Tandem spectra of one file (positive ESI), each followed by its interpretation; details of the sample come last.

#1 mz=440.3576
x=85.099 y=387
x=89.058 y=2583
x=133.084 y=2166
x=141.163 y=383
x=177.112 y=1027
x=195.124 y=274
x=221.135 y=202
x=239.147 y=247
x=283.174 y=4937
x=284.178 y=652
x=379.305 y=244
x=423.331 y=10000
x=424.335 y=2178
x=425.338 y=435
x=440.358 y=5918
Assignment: The ion is C22H50NO7+. This ion alone may not settle the call. RT 8.0 min.

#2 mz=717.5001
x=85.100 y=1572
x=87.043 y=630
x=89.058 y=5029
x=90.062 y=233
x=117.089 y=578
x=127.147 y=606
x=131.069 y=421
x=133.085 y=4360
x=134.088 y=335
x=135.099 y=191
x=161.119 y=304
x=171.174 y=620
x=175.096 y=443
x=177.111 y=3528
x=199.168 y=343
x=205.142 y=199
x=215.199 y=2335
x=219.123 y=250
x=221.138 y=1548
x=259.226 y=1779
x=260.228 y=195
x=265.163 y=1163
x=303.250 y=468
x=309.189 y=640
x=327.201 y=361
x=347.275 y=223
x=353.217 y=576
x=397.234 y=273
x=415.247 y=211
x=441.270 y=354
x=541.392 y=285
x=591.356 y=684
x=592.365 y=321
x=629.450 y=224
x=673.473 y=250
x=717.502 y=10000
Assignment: Fragments with one fitting formula: 171.174 C11H23O+, 127.147 C9H19+, 87.043 C4H7O2+, 85.100 C6H13+. No formula scored well. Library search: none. RT 7.8 min.

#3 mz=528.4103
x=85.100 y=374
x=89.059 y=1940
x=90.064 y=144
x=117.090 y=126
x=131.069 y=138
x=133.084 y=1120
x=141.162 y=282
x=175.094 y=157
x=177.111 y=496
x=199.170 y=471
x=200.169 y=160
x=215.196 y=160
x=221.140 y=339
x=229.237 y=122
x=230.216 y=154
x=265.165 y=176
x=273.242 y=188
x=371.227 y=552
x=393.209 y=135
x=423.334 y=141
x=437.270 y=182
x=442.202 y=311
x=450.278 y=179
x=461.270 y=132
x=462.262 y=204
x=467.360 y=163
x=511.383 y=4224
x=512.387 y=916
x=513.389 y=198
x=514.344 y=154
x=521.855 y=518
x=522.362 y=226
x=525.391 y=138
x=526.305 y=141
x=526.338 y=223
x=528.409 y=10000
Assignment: The ion is C26H58NO9+. A better scan would help confirm this. RT 7.9 min.

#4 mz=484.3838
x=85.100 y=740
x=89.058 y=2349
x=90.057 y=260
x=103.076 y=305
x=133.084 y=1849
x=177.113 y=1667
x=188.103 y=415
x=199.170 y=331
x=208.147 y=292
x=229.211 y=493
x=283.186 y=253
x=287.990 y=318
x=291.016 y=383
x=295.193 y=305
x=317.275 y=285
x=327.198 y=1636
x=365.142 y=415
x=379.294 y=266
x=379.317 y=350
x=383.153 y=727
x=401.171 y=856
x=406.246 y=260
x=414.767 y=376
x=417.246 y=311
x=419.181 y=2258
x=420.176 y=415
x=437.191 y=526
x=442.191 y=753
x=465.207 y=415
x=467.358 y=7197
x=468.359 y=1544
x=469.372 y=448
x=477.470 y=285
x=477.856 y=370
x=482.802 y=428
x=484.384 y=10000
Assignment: Tentative composition C24H54NO8+. This ion alone may not settle the call. RT 7.9 min.

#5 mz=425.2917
x=80.052 y=1299
x=85.100 y=1487 C6H13+
x=87.043 y=751 C4H7O2+
x=89.059 y=9517
x=91.074 y=357
x=102.066 y=1478
x=111.071 y=574
x=124.080 y=1812
x=127.146 y=623 C9H19+
x=131.067 y=461
x=133.085 y=10000
x=134.088 y=751
x=146.093 y=1047
x=155.098 y=3232
x=164.103 y=765
x=166.087 y=371
x=168.106 y=415
x=171.172 y=841
x=177.110 y=7568
x=178.114 y=452
x=188.103 y=365
x=199.125 y=2412
x=215.199 y=646 C13H27O2+
x=221.137 y=2262
x=243.149 y=881
x=265.160 y=565
x=283.172 y=649
x=351.200 y=911
x=351.699 y=406
x=362.221 y=1522
x=409.318 y=577
x=414.267 y=690
x=414.770 y=725
x=422.756 y=1229
x=423.256 y=412
x=423.334 y=887
Assignment: Tentative composition C21H45O6S+. RT 7.8 min.

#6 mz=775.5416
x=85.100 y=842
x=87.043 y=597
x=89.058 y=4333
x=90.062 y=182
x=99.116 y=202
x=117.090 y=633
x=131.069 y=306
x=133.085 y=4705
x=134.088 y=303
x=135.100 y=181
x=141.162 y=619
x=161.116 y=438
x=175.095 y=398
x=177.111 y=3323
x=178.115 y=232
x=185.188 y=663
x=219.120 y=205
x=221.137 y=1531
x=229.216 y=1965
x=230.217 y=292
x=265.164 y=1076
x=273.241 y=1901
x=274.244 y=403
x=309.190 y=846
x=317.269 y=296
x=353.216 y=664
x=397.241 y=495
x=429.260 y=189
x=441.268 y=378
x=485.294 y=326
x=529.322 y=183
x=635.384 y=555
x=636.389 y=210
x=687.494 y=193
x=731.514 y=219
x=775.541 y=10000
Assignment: Fragments with one fitting formula: 141.162 C10H21+, 87.043 C4H7O2+, 85.100 C6H13+. No formula scored well. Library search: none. RT 8.2 min.

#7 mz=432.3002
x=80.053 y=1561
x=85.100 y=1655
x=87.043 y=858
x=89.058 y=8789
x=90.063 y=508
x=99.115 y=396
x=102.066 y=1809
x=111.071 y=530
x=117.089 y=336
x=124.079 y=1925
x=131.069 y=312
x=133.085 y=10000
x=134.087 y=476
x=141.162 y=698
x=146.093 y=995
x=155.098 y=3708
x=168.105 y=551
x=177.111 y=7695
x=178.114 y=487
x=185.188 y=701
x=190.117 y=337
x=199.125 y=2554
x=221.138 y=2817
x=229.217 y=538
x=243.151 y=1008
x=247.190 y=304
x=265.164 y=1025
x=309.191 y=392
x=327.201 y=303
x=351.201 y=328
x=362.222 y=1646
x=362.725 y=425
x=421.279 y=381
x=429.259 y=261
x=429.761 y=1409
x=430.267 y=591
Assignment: Fragments with one fitting formula: 133.085 C6H13O3+, 87.043 C4H7O2+, 85.100 C6H13+. Commonly read as 133.085 (polyethylene glycol unit), though other structures fit. No formula scored well. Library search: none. RT 8.2 min.

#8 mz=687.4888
x=85.100 y=1165 C6H13+
x=87.042 y=461
x=89.058 y=5503 C4H9O2+
x=90.062 y=244
x=99.116 y=264 C7H15+
x=117.089 y=594 C6H13O2+
x=131.069 y=326 C6H11O3+
x=133.085 y=5122 C6H13O3+
x=134.088 y=370
x=141.162 y=631 C10H21+
x=161.116 y=360 C8H17O3+
x=175.096 y=390 C8H15O4+
x=177.111 y=3552
x=178.114 y=297
x=185.189 y=822 C12H25O+
x=221.137 y=1448 C10H21O5+
x=229.215 y=2289 C14H29O2+
x=230.220 y=240
x=265.164 y=1000 C12H25O6+
x=273.242 y=1821 C16H33O3+
x=274.246 y=404
x=309.189 y=577 C14H29O7+
x=317.271 y=242
x=327.201 y=202
x=353.216 y=469
x=354.218 y=147
x=397.242 y=380 C18H37O9+
x=407.247 y=185
x=441.272 y=231
x=485.292 y=204
x=503.308 y=167
x=547.331 y=1054
x=548.336 y=267
x=599.440 y=285
x=643.465 y=305
x=687.488 y=10000 C34H71O13+ precursor
Assignment: Tentative composition C34H71O13+. RT 8.2 min.
Candidates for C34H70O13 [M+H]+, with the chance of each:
- CCCCCCCCCCOCCOCCOCCOCCOCCOCCOCCOCCOCCOCCOCCOCCO 0.43
- not listed 0.57

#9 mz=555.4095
x=85.100 y=887 C6H13+
x=87.044 y=232 C4H7O2+
x=89.058 y=4658 C4H9O2+
x=90.062 y=167
x=99.116 y=238 C7H15+
x=117.090 y=493 C6H13O2+
x=131.069 y=175
x=133.085 y=4641 C6H13O3+
x=134.088 y=320
x=141.163 y=706 C10H21+
x=161.117 y=203 C8H17O3+
x=175.094 y=204 C8H15O4+
x=177.111 y=3447
x=178.115 y=268
x=185.189 y=1063 C12H25O+
x=186.192 y=143
x=221.137 y=1224 C10H21O5+
x=222.140 y=163
x=229.215 y=2008 C14H29O2+
x=230.219 y=333
x=239.149 y=141
x=265.164 y=699
x=273.242 y=1753 C16H33O3+
x=274.245 y=264
x=283.173 y=231 C12H27O7+
x=309.189 y=391 C14H29O7+
x=317.269 y=179
x=327.200 y=257 C14H31O8+
x=353.216 y=200
x=371.227 y=293
x=415.253 y=1846
x=416.256 y=313
x=423.331 y=178
x=467.357 y=280
x=511.383 y=391
x=555.409 y=10000 C28H59O10+ precursor
Assignment: C28H59O10+; most likely C28H58O10 as [M+H]+. No structure assigned. Class: Organooxygen compounds. RT 8.2 min.
Candidates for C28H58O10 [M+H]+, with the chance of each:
- CCCCCCCCCCOCCOCCOCCOCCOCCOCCOCCOCCOCCO 0.27
- not listed 0.73

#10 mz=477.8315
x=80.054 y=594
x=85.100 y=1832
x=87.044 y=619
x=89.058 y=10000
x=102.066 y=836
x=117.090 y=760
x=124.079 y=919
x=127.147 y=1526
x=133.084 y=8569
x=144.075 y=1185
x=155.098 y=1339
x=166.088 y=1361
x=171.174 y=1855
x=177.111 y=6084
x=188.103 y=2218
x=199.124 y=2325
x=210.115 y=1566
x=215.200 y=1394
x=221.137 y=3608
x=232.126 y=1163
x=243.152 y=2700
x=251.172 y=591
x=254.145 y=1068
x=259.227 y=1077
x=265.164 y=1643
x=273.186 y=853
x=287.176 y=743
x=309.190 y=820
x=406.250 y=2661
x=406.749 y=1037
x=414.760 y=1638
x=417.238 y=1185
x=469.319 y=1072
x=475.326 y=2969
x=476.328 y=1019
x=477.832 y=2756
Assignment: Fragments with one fitting formula: 144.075 C5H10N3O2+, 127.147 C9H19+, 117.090 C6H13O2+, 85.100 C6H13+. No formula scored well. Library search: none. RT 7.8 min.

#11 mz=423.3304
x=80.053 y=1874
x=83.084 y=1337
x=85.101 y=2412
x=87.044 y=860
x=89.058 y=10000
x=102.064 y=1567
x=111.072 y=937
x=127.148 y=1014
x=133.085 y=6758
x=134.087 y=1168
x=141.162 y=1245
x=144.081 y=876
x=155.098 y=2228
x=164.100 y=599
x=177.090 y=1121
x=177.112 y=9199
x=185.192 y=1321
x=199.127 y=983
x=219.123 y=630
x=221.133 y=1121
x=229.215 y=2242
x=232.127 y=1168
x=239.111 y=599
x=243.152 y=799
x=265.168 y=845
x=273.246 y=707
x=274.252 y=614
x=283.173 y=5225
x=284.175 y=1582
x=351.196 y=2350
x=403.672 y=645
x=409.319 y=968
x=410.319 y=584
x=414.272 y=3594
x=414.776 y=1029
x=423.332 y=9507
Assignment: Fragments with one fitting formula: 133.085 C6H13O3+, 127.148 C9H19+, 87.044 C4H7O2+, 85.101 C6H13+, 83.084 C6H11+. Commonly read as 133.085 (polyethylene glycol unit), though other structures fit. No formula scored well. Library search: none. RT 7.9 min.

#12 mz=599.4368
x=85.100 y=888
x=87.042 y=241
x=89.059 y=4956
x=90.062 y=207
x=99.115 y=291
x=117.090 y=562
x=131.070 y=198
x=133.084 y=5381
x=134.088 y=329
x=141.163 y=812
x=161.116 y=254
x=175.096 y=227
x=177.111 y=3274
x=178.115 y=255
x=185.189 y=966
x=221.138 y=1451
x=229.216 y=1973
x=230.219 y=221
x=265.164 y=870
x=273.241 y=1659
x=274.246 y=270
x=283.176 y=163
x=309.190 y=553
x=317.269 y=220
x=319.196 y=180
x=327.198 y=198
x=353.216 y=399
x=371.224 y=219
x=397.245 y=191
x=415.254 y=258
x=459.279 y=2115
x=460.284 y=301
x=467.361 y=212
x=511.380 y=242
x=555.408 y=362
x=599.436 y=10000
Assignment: Fragments with one fitting formula: 141.163 C10H21+, 89.059 C4H9O2+, 85.100 C6H13+. Commonly read as 89.059 (polyethylene glycol unit), though other structures fit. Ranked ion formulas (unconfirmed): C31H59N4O7+ (score 0.08, explains 83%). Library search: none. RT 8.1 min.

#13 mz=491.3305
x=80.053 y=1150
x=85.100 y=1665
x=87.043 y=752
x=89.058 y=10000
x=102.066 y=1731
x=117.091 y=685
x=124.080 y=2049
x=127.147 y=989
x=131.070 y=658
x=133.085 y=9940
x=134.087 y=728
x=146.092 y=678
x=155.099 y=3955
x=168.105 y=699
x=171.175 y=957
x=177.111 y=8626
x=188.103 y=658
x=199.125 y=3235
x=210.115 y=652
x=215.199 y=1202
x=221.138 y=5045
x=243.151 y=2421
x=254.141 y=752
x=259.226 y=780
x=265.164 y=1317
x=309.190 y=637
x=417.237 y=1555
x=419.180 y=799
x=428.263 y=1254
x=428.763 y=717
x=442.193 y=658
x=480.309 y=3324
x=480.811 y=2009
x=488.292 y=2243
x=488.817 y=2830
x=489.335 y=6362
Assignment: Fragments with one fitting formula: 133.085 C6H13O3+, 131.070 C6H11O3+, 127.147 C9H19+, 117.091 C6H13O2+, 87.043 C4H7O2+. Commonly read as 133.085 (polyethylene glycol unit), though other structures fit. No formula scored well. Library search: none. RT 7.8 min.

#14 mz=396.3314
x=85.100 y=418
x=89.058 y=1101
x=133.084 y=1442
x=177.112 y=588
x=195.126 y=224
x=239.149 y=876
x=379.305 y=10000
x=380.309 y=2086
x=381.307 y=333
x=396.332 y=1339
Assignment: Tentative composition C20H46NO6+. This ion alone may not settle the call. RT 7.9 min.

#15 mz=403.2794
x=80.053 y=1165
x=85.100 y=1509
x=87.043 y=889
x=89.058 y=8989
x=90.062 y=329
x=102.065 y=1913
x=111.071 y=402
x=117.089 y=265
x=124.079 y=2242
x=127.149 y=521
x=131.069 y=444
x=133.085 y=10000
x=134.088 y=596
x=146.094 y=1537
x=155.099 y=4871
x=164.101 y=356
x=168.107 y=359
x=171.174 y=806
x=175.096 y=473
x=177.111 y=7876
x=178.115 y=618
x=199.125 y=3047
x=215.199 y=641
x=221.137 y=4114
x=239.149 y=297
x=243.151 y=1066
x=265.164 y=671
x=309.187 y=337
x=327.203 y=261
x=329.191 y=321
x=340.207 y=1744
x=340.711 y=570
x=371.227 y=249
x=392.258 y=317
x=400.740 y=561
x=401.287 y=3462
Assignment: Fragments with one fitting formula: 171.174 C11H23O+, 133.085 C6H13O3+, 102.065 C3H8N3O+, 87.043 C4H7O2+. Commonly read as 133.085 (polyethylene glycol unit), though other structures fit. No formula scored well. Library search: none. RT 7.8 min.

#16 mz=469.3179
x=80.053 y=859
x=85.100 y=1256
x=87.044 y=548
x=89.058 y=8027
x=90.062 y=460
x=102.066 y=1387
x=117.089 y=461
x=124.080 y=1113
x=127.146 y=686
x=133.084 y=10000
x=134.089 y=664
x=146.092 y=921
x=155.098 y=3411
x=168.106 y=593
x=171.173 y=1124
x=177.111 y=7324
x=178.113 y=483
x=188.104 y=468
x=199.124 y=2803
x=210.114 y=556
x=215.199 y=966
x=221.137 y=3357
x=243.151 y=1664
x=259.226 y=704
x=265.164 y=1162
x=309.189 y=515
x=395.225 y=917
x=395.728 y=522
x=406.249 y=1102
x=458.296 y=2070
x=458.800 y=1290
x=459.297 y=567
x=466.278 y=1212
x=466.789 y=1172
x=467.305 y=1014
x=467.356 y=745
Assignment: Fragments with one fitting formula: 102.066 C3H8N3O+, 87.044 C4H7O2+, 85.100 C6H13+. No formula scored well. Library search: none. RT 7.8 min.

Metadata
Acquired on: maXis
Study design: Standards and controls accompanying a study of the metabolome of Belizean sediment. The runs include pure compound standards, a resin blank and sediment extracts made with different solvents.
Run type: blank
Method: maXis
Project: Standards and Controls Relating to Belizean Sediment Metabolome Analysis
